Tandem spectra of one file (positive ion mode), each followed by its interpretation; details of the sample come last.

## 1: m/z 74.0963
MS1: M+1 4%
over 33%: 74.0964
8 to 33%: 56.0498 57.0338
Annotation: Tentative composition C4H12N+. Retention 25.6 min.

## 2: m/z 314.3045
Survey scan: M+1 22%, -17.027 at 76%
over 33%: 57.0701 [C4H9+] 69.0699 [C5H9+] 81.0699 [C6H9+] 83.0856 [C6H11+] 95.0856 [C7H11+] 97.1012 [C7H13+] 107.0856 [C8H11+] 121.1012 [C9H13+] 135.1168 [C10H15+]
8 to 33%: 149.1329 [C11H17+]
Annotation: C19H40NO2+; most likely C19H36O2 as [M+NH4]+. No structure assigned. Estimated probability 0.71. Retention 25.7 min.

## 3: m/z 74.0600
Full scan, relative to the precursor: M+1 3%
over 33%: 74.0601 [precursor]
8 to 33%: 56.0498 [C3H6N+] 57.0338 [C3H5O+]
Annotation: C3H8NO+; most likely C3H7NO as [M+H]+. No structure assigned. Estimated probability 0.98. Retention 25.7 min.
Ranked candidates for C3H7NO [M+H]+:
  Propanamide, CCC(N)=O, p=0.37
  Aminoacetone, CC(=O)CN, p=0.20
  other, p=0.43

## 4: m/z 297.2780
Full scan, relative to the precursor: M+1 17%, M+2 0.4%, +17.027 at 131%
over 33%: 57.0702 [C4H9+] 69.0700 [C5H9+] 71.0856 [C5H11+] 81.0699 [C6H9+] 83.0855 [C6H11+] 95.0855 [C7H11+] 97.1012 [C7H13+] 107.0855 [C8H11+] 121.1012 [C9H13+] 135.1169 [C10H15+]
Annotation: Tentatively the lipid FA 18:1 methyl ester (C19H36O2, [M+H]+). Estimated probability 0.65. Retention 25.7 min.

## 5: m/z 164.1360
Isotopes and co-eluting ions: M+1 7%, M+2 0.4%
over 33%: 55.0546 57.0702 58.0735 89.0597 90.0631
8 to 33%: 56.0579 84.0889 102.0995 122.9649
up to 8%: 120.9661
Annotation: No confident match or formula. Retention 25.7 min.

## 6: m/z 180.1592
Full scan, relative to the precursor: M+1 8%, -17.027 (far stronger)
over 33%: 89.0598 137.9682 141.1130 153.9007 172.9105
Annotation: Likely inorganic or metal-containing ion. This scan alone may not settle the call. Estimated probability 0.78. Retention 25.9 min.

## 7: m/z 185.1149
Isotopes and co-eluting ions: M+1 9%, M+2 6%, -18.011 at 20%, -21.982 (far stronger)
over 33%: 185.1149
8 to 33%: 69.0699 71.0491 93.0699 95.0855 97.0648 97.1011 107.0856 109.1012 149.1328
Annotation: Not annotated. Retention 26.0 min.

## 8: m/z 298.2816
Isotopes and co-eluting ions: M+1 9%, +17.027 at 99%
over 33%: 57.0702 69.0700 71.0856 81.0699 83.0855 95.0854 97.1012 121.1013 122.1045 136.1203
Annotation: Tentatively the lipid FA 18:1 methyl ester (C19H36O2, [M+H]+). What was isolated is the M+1 isotope of that ion. Estimated probability 0.60. Retention 26.0 min.

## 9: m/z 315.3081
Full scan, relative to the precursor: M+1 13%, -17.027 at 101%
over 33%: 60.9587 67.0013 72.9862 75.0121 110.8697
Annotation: The ion is C19H40NO2+. What was isolated is the M+1 isotope of that ion. Retention 26.0 min.

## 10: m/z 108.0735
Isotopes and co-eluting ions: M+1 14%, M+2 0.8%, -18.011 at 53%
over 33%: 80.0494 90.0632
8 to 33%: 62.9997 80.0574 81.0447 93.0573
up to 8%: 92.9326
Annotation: Tentative composition C4H11O3+. What was isolated is the M+1 isotope of that ion. Retention 26.1 min.

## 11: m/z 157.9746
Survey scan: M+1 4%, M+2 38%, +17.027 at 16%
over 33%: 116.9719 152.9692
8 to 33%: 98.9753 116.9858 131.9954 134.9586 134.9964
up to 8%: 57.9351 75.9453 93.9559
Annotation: Likely inorganic or metal-containing ion. Estimated probability 0.80. Retention 26.2 min.

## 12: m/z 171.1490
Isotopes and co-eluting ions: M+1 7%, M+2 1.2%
over 33%: 72.0444 [C3H6NO+] 89.0709 [C3H9N2O+] 171.1492 [precursor]
8 to 33%: 83.0855 [C6H11+]
up to 8%: 55.0546 [C4H7+] 69.0700 [C5H9+]
Annotation: C9H19N2O+; most likely C9H18N2O as [M+H]+. No structure assigned. Estimated probability 0.90. Retention 26.3 min.
Ranked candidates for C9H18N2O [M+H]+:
  3-Cyclohexyl-1,1-dimethylurea, CN(C)C(=O)NC1CCCCC1, p=0.28
  other, p=0.72

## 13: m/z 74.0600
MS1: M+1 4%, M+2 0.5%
over 33%: 74.0600 [precursor]
8 to 33%: 56.0498 [C3H6N+] 57.0338 [C3H5O+]
up to 8%: 59.0368
Annotation: C3H8NO+; most likely C3H7NO as [M+H]+. No structure assigned. Estimated probability 0.98. Retention 26.3 min.
Ranked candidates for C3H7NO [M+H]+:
  Propanamide, CCC(N)=O, p=0.37
  Aminoacetone, CC(=O)CN, p=0.20
  other, p=0.43

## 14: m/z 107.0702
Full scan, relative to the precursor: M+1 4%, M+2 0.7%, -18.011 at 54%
over 33%: 89.0597 [C4H9O2+]
up to 8%: 63.0443 [C2H7O2+] 79.0542 107.0702 [precursor]
Annotation: Likely Diethylene glycol, OCCOCCO (C4H10O3, [M+H]+). Estimated probability 0.71. Retention 26.3 min.
Ranked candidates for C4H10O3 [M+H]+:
  Diethylene glycol, OCCOCCO, p=0.71
  other, p=0.29

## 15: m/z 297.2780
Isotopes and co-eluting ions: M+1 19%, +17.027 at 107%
over 33%: 57.0702 [C4H9+] 69.0700 [C5H9+] 71.0856 [C5H11+] 81.0699 [C6H9+] 83.0855 [C6H11+] 95.0855 [C7H11+] 97.1012 [C7H13+] 121.1012 [C9H13+] 135.1168 [C10H15+] 149.1325 [C11H17+]
Annotation: Tentatively the lipid FA 18:1 methyl ester (C19H36O2, [M+H]+). Estimated probability 0.65. Retention 26.4 min.

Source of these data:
Source: Mus musculus
MS platform: Thermo Exactive Plus Orbitrap
Material: bone marrow-derived macrophages
Treatment: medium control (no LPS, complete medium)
Method: HILIC, positive mode
Genotype: wild type
Time: 9 h
Sample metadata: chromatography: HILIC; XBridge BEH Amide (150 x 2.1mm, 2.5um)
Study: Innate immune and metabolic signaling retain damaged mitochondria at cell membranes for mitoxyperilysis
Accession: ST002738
